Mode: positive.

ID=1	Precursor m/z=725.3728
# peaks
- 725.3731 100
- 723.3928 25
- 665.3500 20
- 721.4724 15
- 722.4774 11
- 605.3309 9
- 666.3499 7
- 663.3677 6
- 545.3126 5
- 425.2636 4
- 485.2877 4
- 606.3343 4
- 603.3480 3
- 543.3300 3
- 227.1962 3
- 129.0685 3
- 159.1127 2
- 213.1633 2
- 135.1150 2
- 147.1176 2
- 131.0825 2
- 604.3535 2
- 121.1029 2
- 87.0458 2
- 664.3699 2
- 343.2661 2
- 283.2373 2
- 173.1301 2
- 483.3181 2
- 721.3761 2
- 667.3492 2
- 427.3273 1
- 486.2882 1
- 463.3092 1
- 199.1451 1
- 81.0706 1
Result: Ion formula probably C35H58NaO14+. A better scan would help confirm this. RT 6.5 min.

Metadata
Species: Homo sapiens
Mass spectrometer: maXis
Study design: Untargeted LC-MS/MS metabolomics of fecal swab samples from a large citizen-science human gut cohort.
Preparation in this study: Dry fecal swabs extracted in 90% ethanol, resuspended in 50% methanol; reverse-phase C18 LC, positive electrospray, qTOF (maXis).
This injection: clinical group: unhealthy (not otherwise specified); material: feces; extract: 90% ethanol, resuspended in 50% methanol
Dataset: AmericanGut3K dataset
Repository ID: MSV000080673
